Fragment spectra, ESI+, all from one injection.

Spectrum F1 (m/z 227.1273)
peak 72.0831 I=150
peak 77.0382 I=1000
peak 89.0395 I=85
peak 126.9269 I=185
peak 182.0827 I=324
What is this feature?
Best ion formula, uncertain: C12H19O4+. Confidence 0.67. tR 3.4 min.
Assigned peaks: 77.0382: C6H5+ (C6H14O4 lost)

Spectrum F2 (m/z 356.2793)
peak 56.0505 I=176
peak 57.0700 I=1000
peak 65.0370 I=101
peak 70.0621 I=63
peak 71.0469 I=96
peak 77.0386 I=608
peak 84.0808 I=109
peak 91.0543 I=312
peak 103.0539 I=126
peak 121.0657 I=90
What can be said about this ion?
[M+NH4]+ of C20H34O4; best candidate, uncertain: CC(C)(C)CC(C)(C)c1ccc(OCCOCCOCCO)cc1. Confidence 0.61. tR 3.3 min.
Structure candidates for C20H34O4 [M+NH4]+, most likely first: CC(C)(C)CC(C)(C)c1ccc(OCCOCCOCCO)cc1 61% | something else 39%
Assigned peaks: 57.0700: C4H9+ | 77.0386: C6H5+ | 91.0543: C7H7+ | 103.0539: C8H7+ | 121.0657: C8H9O+

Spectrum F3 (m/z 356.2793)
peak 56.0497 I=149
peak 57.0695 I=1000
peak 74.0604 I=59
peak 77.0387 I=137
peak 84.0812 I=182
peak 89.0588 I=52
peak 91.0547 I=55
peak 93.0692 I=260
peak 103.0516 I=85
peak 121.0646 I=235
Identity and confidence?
[M+NH4]+ of C20H34O4; best candidate, uncertain: CC(C)(C)CC(C)(C)c1ccc(OCCOCCOCCO)cc1. Confidence 0.61. tR 3.3 min.
Structure candidates for C20H34O4 [M+NH4]+, most likely first: CC(C)(C)CC(C)(C)c1ccc(OCCOCCOCCO)cc1 61% | something else 39%
Assigned peaks: 57.0695: C4H9+ | 77.0387: C6H5+ | 91.0547: C7H7+ | 93.0692: C7H9+ | 121.0646: C8H9O+

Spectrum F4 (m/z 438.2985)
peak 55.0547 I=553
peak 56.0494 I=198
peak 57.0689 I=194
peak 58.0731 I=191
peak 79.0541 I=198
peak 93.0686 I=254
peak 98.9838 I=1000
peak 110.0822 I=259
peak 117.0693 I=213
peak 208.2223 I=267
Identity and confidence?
Best ion formula, uncertain: C21H45NO6P+. Confidence 0.58. tR 3.3 min.
Assigned peaks: 55.0547: C4H7+ | 56.0494: C3H6N+ | 57.0689: C4H9+ | 79.0541: C6H7+ | 98.9838: H4O4P+ | 117.0693: C9H9+

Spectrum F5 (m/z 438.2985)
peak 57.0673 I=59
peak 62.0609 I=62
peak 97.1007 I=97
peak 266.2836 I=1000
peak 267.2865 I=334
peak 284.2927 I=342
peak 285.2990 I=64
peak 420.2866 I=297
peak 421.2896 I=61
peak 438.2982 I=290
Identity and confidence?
A weak lead: LPE O-16:1, C21H44NO6P, [M+H]+. A better scan would help confirm this. Confidence 0.61. tR 3.3 min.
Assigned peaks: 62.0609: C2H8NO+ | 97.1007: C7H13+ | 266.2836: C18H36N+ (C3H9O6P lost) | 420.2866: C21H43NO5P+ (H2O lost) | 438.2982: C21H45NO6P+ precursor

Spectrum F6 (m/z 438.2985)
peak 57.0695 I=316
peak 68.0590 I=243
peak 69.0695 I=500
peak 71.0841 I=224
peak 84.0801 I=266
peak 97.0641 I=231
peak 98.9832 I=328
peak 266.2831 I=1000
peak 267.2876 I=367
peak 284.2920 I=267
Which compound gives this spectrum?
A weak lead: LPE O-16:1, C21H44NO6P, [M+H]+. Confidence 0.58. tR 3.3 min.
Assigned peaks: 57.0695: C4H9+ | 69.0695: C5H9+ | 84.0801: C5H10N+ | 97.0641: C6H9O+ | 98.9832: H4O4P+ | 266.2831: C18H36N+ (C3H9O6P lost)

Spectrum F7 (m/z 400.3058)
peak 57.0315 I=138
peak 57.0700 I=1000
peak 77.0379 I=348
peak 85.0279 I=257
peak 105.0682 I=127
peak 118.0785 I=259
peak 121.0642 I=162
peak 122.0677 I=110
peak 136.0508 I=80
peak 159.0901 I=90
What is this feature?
Best ion formula, uncertain: C22H42NO5+. Confidence 0.73. tR 3.3 min.
Structure candidates for C22H38O5 [M+NH4]+, most likely first: Triton X-45(n=4), CC(C)(C)CC(C)(C)c1ccc(OCCOCCOCCOCCO)cc1 41% | something else 59%
Assigned peaks: 57.0700: C4H9+ | 77.0379: C6H5+ | 85.0279: C4H5O2+ | 118.0785: C9H10+• | 121.0642: C8H9O+

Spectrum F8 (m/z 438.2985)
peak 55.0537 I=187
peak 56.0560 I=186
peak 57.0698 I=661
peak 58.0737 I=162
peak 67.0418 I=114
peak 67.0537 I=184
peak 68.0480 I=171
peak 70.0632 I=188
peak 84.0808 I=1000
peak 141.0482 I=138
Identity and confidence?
A weak lead: LPE O-16:1, C21H44NO6P, [M+H]+. A better scan would help confirm this. Confidence 0.57. tR 3.3 min.
Assigned peaks: 55.0537: C4H7+ | 57.0698: C4H9+ | 67.0537: C5H7+ | 84.0808: C5H10N+

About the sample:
Source: Tunicata
MS platform: 6545 Q-TOF LC/MS
Preparation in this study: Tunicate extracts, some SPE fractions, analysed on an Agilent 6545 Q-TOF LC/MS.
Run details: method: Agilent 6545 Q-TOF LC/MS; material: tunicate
Dataset: South African Tunicate 2018 collection in Algoa Bay
